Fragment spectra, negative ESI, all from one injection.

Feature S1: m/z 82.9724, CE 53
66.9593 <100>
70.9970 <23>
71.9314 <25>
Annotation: Reads as inorganic or metal-containing ion. A better scan would help confirm this. Retention time: 10.3 min.

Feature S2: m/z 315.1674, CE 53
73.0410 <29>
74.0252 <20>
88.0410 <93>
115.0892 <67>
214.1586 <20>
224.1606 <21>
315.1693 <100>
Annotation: C13H23N4O5-; most likely C13H24N4O5 as [M-H]-. No structure assigned. A better scan would help confirm this. Retention time: 10.1 min.
Peaks: 315.1693 C13H23N4O5- (precursor); 88.0410 C3H6NO2-; 74.0252 C2H4NO2-; 73.0410 C2H5N2O-

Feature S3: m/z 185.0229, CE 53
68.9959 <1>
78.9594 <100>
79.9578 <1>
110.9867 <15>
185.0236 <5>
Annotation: Reads as inorganic or metal-containing ion. Retention time: 10.3 min.

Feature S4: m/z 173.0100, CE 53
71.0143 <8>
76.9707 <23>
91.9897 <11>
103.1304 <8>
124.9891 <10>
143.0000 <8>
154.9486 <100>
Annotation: Reads as inorganic or metal-containing ion. A better scan would help confirm this. Retention time: 10.2 min.

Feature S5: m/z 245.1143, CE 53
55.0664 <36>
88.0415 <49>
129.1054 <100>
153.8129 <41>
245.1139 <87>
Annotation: The ion is C10H17N2O5-. A better scan would help confirm this. Some main peaks are unassigned, so the spectrum may be mixed. Retention time: 10.1 min.

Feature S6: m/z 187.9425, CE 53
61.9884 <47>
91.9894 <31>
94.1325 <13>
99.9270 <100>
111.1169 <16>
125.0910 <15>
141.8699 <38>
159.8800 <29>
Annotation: Reads as inorganic or metal-containing ion. Retention time: 10.0 min.

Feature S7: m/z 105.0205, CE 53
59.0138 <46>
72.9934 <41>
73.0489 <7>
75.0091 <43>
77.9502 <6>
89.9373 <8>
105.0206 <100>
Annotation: Neutral losses: CH2O to 75.0091, CH4O to 72.9934. By mass alone: 75.0091 C2H3O3-, 72.9934 C2HO3-, 59.0138 C2H3O2-. Retention time: 10.2 min.

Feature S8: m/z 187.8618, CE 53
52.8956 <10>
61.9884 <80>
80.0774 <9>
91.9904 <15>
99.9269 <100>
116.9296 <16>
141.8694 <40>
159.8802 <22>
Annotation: Reads as inorganic or metal-containing ion. The spectrum may be mixed. Retention time: 10.2 min.

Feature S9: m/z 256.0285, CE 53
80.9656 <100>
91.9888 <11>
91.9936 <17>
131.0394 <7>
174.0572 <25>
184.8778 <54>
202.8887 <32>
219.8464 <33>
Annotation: Reads as inorganic or metal-containing ion. The spectrum may be mixed. Retention time: 10.3 min.

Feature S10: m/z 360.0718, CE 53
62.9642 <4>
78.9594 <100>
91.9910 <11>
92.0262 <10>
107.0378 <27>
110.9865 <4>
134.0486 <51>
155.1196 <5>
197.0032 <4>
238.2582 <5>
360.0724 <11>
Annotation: [M-H]- of C11H16N5O7P; best candidate, uncertain: COP(=O)(O)OCC1OC(n2cnc3c(N)ncnc32)C(O)C1O. Retention time: 10.2 min.
Possible structures for C11H16N5O7P [M-H]- (probability): COP(=O)(O)OCC1OC(n2cnc3c(N)ncnc32)C(O)C1O 0.68; COP(=O)(O)OC1C(CO)OC(n2cnc3c(N)ncnc32)C1O 0.07; 2'-O-methyladenosine 5'-monophosphate, COC1C(O)C(COP(=O)(O)O)OC1n1cnc2c(N)ncnc21 0.03; not listed 0.22
Peaks: 360.0724 C11H15N5O7P- (precursor); 155.1196 C8H15N2O-; 78.9594 O3P-

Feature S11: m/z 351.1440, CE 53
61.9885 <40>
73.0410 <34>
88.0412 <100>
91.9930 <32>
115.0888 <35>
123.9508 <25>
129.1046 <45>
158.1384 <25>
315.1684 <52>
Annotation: Best ion formula, uncertain: C13H24ClN4O5-. Retention time: 10.2 min.
Peaks: 315.1684 C13H23N4O5- loss of HCl; 88.0412 C3H6NO2-; 73.0410 C2H5N2O-

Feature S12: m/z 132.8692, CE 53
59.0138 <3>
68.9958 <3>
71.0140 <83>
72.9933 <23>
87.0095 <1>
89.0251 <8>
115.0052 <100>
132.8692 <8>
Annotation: No annotation. The spectrum may be mixed. Retention time: 10.2 min.

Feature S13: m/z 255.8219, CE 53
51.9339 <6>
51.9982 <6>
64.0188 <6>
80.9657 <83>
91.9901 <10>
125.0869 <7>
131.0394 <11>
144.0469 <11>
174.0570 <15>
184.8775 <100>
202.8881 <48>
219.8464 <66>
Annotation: Reads as inorganic or metal-containing ion. The spectrum may be mixed. Retention time: 10.3 min.

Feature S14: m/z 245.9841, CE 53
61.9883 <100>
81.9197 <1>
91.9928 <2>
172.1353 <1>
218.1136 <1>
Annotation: Formula candidates: C4H9NO7PS- (67% of fragment height). Retention time: 10.0 min.

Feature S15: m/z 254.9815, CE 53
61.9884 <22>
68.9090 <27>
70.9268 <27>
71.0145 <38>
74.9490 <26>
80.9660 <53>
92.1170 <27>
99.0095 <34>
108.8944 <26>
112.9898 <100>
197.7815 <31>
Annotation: Best ion formula, uncertain: C6H7O9S-. A better scan would help confirm this. Some main peaks are unassigned, so the spectrum may be mixed. Retention time: 10.0 min.

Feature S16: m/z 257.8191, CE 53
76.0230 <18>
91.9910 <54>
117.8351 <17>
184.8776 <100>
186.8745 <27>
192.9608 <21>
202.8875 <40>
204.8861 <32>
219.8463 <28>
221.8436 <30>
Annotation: Reads as inorganic or metal-containing ion. Retention time: 10.3 min.

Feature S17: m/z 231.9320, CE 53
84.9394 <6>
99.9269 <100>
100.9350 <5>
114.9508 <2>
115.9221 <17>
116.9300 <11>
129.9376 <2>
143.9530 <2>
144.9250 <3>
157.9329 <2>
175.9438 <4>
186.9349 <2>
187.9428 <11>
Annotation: Reads as inorganic or metal-containing ion. Retention time: 10.1 min.

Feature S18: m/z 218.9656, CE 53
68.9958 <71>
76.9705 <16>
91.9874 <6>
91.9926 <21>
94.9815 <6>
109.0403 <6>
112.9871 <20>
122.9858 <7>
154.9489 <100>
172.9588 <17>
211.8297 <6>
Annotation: Best ion formula, uncertain: C3H2ClF6O2-. A better scan would help confirm this. Some main peaks are unassigned, so the spectrum may be mixed. Retention time: 10.2 min.

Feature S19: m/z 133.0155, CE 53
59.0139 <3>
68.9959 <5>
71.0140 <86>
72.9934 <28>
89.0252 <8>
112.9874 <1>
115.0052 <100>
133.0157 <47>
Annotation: Best ion formula, uncertain: C5HN4O-. A better scan would help confirm this. Retention time: 10.3 min.

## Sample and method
Mass spectrometer: Thermo Q Exactive Orbitrap
Preparation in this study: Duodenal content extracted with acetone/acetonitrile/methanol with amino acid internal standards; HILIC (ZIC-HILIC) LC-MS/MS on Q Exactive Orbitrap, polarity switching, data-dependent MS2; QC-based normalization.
Run type: pooled QC
This injection: treatment group: Quality Control; sample source: Quality Control; chromatography: HILIC; Merck SeQuant ZIC-HILIC (150 x 2.1 mm, 5 µm); material: Duodenum
Project: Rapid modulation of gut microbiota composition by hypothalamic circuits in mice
